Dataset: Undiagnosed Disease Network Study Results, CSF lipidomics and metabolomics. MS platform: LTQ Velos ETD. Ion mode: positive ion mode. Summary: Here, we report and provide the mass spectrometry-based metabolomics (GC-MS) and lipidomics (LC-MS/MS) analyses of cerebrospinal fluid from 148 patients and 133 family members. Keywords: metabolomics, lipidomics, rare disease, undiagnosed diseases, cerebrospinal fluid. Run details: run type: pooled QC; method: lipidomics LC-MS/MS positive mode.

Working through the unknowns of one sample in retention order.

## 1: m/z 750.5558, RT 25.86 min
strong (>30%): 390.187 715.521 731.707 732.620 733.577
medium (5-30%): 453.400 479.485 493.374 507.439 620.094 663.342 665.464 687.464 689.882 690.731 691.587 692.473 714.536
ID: Losses from the precursor: H2O + NH3 to 715.521, 2 H2O to 714.536.

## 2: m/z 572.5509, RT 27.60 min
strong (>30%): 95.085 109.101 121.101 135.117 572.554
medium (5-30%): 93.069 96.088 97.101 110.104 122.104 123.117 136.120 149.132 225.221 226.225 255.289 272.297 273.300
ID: Low-mass fragments fit 149.132 C11H17+, 135.117 C10H15+, 123.117 C9H15+, 121.101 C9H13+, 109.101 C8H13+, 97.101 C7H13+, 95.085 C7H11+, 93.069 C7H9+.

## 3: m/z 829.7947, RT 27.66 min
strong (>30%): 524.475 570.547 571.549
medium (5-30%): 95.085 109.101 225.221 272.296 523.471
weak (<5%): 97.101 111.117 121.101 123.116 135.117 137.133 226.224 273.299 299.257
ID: Low-mass fragments fit 109.101 C8H13+, 95.085 C7H11+.

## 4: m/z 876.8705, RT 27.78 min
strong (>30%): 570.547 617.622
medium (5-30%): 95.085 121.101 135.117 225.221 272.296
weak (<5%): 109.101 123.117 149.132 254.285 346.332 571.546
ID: Low-mass fragments fit 135.117 C10H15+, 121.101 C9H13+, 95.085 C7H11+.

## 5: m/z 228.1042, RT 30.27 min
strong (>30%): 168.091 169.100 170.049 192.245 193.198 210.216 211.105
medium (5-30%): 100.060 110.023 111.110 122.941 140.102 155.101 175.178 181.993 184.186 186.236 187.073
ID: Low-mass fragments fit 110.023 C5H4NO2+.

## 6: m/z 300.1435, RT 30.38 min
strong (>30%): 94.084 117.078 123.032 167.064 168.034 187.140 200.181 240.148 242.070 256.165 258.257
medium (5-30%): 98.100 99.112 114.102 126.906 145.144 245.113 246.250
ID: Low-mass fragments fit 145.144 C6H17N4+, 114.102 C5H12N3+.

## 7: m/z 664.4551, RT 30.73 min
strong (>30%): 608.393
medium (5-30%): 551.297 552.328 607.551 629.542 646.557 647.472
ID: Ion formula probably C42H64O4P+. The selected precursor is its M+1 isotope peak.

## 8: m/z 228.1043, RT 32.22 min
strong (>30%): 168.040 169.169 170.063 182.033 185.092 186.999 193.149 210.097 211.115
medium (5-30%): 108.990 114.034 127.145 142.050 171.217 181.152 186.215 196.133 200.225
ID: Not annotated.

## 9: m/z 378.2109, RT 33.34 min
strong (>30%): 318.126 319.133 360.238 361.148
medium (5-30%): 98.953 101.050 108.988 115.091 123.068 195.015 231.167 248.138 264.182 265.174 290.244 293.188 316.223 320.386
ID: Not annotated.
